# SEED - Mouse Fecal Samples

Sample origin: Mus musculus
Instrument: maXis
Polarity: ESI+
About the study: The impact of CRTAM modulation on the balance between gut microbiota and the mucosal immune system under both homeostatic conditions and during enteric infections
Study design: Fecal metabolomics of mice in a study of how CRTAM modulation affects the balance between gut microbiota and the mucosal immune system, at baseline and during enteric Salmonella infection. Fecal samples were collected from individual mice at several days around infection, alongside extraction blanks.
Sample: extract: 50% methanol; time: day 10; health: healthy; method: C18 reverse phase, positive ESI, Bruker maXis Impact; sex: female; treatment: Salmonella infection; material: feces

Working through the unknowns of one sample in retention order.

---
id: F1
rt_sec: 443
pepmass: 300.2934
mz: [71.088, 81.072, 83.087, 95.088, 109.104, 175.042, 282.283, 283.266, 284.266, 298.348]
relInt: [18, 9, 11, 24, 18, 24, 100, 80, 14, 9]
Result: Precursor loses NH3 to 283.266, H2O to 282.283. Formula candidates: C18H38NO2+ (40% of fragment height). The first would be C18H37NO2 as [M+H]+. If C18H38NO2+: fragments: 283.266 C18H35O2+, 282.283 C18H36NO+, 83.087 C6H11+.

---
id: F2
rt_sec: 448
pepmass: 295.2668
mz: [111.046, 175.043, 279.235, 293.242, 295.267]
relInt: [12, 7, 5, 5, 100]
label: ["C6H7O2+", null, "C18H31O2+ loss of CH4", null, "C19H35O2+ precursor"]
Result: Tentative composition C19H35O2+. This scan alone may not settle the call.

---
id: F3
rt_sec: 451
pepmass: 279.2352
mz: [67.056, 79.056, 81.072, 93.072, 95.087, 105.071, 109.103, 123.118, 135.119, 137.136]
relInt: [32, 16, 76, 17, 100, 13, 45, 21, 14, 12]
label: [null, null, null, null, "C7H11+", "C8H9+", "C8H13+", "C9H15+", "C10H15+", null]
Result: Likely the lipid FA 18:3 (C18H30O2, [M+H]+).

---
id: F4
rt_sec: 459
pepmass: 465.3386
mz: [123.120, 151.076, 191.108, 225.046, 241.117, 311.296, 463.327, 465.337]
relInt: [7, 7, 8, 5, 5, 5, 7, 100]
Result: Composition C29H46NaO3+; not identified further. Another ion of the same compound would help confirm this.

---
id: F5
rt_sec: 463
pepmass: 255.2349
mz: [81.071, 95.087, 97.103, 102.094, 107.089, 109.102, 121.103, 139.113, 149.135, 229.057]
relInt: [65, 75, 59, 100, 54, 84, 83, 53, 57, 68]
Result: Composition C16H31O2+; not identified further. This scan alone may not settle the call.

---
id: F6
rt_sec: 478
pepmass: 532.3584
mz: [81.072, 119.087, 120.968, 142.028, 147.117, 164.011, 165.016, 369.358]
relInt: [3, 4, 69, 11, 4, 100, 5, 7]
label: [null, "C9H11+", "C2H2O4P+", null, null, null, null, null]
Result: Tentatively CC(C)CCCC(C)C1CCC2C3CC=C4CC(OP(=O)(O)OCCN)CCC4(C)C3CCC12C or a related isomer (C29H52NO4P, [M+Na]+). Class: Steroids and steroid derivatives.
Ranked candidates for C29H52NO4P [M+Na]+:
- CC(C)CCCC(C)C1CCC2C3CC=C4CC(OP(=O)(O)OCCN)CCC4(C)C3CCC12C (25%)
- other (75%)

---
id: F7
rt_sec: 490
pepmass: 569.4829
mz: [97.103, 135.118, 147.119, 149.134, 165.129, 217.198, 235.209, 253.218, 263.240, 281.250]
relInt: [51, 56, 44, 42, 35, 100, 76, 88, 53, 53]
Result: Small ions: 165.129 C11H17O+, 149.134 C11H17+, 135.118 C10H15+, 97.103 C7H13+.

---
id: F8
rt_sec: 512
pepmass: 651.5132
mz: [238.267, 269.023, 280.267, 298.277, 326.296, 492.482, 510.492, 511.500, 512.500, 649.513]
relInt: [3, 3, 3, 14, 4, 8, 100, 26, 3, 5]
label: [null, null, null, "C18H36NO2+", null, "C32H62NO2+", "C32H64NO3+", null, null, null]
Result: A weak lead: PE-Cer 32:0;O3, C34H71N2O7P, [M+H]+.

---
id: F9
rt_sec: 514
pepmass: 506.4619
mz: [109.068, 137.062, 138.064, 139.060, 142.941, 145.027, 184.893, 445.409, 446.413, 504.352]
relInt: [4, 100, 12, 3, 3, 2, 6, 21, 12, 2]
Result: Formula candidates: C32H60NO3+ (55% of fragment height).

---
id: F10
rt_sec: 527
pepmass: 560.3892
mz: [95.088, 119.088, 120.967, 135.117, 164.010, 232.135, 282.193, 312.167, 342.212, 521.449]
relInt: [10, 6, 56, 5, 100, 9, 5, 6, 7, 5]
label: [null, null, null, "C10H15+", "C2H8NNaO4P+", null, null, null, null, null]
Result: [M+Na]+ of C31H56NO4P, probably CCC(CCC(C)C1CCC2C3CC=C4CC(OP(=O)(O)OCCN)CCC4(C)C3CCC12C)C(C)C. Class: Steroids and steroid derivatives. Another ion of the same compound would help confirm this.

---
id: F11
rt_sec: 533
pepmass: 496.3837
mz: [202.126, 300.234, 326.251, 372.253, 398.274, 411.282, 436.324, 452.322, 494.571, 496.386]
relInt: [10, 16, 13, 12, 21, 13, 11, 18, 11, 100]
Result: Formula candidates: C32H50NO3+ (72% of fragment height).

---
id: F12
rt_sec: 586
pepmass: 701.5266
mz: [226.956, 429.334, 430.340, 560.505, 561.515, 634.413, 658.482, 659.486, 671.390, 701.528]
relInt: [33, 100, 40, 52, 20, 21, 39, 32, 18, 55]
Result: Tentative composition C36H75N2NaO7P+. This scan alone may not settle the call.

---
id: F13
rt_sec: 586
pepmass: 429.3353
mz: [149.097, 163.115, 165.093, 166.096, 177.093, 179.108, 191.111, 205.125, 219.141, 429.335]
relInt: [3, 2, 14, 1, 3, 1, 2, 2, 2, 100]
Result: Formula candidates: C23H45N2O5+ (54% of fragment height).

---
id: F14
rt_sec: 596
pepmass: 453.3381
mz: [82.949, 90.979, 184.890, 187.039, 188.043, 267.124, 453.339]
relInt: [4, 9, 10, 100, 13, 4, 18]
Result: Tentative composition C28H46NaO3+.

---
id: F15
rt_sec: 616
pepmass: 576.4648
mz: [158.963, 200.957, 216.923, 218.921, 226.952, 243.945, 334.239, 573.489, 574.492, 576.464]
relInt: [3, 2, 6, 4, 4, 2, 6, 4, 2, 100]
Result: Tentative composition C35H62NO5+.

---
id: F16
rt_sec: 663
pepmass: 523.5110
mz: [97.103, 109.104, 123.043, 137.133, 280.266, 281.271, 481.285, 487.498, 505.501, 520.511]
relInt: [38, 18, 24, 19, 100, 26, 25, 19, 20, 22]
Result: Precursor loses H2O to 505.501. Small ions: 97.103 C7H13+.
